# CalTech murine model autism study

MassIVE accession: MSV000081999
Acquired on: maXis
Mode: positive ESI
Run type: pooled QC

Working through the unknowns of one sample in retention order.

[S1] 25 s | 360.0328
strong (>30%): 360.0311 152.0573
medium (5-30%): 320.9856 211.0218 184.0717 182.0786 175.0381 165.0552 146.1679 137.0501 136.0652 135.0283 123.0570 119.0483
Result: No formula scored well. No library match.

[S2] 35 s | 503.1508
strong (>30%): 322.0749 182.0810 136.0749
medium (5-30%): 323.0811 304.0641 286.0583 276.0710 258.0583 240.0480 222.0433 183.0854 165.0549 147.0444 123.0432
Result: Best ion formula, uncertain: C20H27N2O13+. Confidence 0.58.
Peak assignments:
- 322.0749 C11H16NO10+
- 304.0641 C11H14NO9+
- 276.0710 C10H14NO8+
- 182.0810 C9H12NO3+
- 165.0549 C9H9O3+
- 147.0444 C9H7O2+
- 136.0749 C8H10NO+
- 123.0432 C7H7O2+
Ranked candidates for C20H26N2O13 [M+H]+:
- O=C(O)CCC(NC(=O)C(O)C(O)C(O)C(O)C(=O)O)C(=O)NC(Cc1ccc(O)cc1)C(=O)O (in silico) 0.13
- something else 0.87

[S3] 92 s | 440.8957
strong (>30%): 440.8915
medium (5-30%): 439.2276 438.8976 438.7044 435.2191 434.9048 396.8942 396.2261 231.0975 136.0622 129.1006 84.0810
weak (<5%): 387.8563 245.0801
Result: Fragments with one fitting formula: 84.0810 C5H10N+. No formula scored well. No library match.

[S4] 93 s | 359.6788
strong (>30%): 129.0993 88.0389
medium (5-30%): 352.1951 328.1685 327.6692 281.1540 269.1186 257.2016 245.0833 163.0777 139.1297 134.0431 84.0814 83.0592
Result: Fragments with one fitting formula: 88.0389 C3H6NO2+, 84.0814 C5H10N+. No formula scored well. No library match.

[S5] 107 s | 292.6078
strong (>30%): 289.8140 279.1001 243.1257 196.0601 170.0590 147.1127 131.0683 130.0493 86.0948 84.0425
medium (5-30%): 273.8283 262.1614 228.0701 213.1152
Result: No formula scored well. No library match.

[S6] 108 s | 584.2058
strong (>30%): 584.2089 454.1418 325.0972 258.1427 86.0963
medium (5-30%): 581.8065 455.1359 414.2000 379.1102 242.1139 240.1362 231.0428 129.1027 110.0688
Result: Fragments with one fitting formula: 129.1027 C6H13N2O+, 86.0963 C5H12N+. No formula scored well. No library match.

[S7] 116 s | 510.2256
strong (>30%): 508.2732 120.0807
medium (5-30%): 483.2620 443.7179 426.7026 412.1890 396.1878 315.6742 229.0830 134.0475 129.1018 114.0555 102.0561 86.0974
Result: Fragments with one fitting formula: 120.0807 C8H10N+, 114.0555 C5H8NO2+. No formula scored well. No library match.

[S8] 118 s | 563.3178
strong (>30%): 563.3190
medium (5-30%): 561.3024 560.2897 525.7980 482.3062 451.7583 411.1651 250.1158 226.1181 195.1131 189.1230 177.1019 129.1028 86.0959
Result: Fragments with one fitting formula: 129.1028 C6H13N2O+, 86.0959 C5H12N+. No formula scored well. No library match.

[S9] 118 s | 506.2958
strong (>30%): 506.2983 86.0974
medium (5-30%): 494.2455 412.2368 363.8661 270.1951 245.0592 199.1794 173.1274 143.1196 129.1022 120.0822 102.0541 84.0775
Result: Fragments with one fitting formula: 129.1022 C6H13N2O+, 102.0541 C4H8NO2+. No formula scored well. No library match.

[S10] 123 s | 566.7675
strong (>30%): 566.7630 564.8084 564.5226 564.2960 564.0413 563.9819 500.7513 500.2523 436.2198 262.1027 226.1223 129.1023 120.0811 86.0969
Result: Fragments with one fitting formula: 129.1023 C6H13N2O+, 120.0811 C8H10N+, 86.0969 C5H12N+. No formula scored well. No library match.

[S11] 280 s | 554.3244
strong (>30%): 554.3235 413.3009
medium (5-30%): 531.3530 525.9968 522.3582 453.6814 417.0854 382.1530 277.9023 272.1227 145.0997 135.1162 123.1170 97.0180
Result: Best ion formula, uncertain: C29H49NO7P+.

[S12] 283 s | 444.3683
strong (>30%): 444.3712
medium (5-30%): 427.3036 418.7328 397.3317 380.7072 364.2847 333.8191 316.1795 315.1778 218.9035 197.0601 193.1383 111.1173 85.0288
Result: Fragments with one fitting formula: 111.1173 C8H15+, 85.0288 C4H5O2+. No formula scored well. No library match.

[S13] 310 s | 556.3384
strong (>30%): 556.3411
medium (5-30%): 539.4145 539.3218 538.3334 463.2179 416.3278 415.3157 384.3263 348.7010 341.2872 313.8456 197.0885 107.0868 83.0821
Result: Best ion formula, uncertain: C29H51NO7P+.

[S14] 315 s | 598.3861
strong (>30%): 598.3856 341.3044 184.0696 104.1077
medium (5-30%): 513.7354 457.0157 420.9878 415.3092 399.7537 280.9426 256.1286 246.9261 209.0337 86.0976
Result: Tentatively the lipid LPC 24:5 (C32H56NO7P, [M+H]+).

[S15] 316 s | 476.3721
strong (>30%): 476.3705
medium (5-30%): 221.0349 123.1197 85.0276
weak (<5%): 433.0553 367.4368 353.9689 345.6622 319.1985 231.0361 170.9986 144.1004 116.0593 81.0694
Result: Best ion formula, uncertain: C29H50NO4+.

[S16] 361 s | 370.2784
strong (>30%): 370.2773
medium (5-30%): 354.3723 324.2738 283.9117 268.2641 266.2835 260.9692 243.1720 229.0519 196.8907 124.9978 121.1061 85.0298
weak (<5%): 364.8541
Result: Losses from the precursor: CH2O2 to 324.2738. No formula scored well. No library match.

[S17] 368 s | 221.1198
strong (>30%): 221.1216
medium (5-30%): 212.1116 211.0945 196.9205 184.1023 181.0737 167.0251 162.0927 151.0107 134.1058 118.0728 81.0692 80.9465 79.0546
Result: No formula scored well. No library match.

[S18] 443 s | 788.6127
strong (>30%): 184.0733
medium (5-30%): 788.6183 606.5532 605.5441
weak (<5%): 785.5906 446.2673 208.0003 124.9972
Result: C44H87NO8P+; most likely C44H86NO8P as [M+H]+. No structure assigned. Confidence 0.92.
Peak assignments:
- 788.6183 precursor
- 208.0003 C5H7NO6P+
- 184.0733 C5H15NO4P+

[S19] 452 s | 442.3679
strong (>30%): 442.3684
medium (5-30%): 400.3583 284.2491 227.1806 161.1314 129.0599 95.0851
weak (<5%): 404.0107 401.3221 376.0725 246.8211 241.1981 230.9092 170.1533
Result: Best ion formula, uncertain: C29H48NO2+.

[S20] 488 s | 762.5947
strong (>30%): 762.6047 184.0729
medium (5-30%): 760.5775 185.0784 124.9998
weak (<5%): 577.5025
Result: Probably PC 34:0, C42H84NO8P, as [M+H]+. A better scan would help confirm this. Confidence 0.86.
Peak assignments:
- 762.6047 precursor
- 184.0729 C5H15NO4P+
- 124.9998 C2H6O4P+

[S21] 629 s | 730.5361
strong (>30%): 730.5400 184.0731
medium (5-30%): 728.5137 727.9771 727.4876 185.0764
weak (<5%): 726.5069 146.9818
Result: C40H77NO8P+; most likely C40H76NO8P as [M+H]+. No structure assigned. A better scan would help confirm this. Confidence 0.82.
Peak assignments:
- 730.5400 precursor
- 184.0731 C5H15NO4P+

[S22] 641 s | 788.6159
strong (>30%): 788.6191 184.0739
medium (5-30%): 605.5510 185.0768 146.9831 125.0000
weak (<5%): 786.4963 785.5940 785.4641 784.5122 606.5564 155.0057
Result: C44H87NO8P+; most likely C44H86NO8P as [M+H]+. No structure assigned. Confidence 0.90.
Peak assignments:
- 605.5510 C39H73O4+
- 184.0739 C5H15NO4P+
- 146.9831 C4H4O4P+
- 125.0000 C2H6O4P+

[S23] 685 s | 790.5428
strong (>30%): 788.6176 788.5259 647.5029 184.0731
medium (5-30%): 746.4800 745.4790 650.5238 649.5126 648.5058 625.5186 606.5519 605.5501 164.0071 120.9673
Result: Best ion formula, uncertain: C45H77NO8P+.
Peak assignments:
- 745.4790 C43H70O8P+
- 650.5238 C39H73NO4P+
- 605.5501 C39H73O4+
- 184.0731 C5H15NO4P+
- 120.9673 C2H2O4P+

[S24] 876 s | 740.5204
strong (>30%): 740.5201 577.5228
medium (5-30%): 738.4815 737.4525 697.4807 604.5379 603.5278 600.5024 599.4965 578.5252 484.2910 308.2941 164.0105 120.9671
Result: Composition C39H76NNaO8P+; not identified further. Another ion of the same compound would help confirm this.
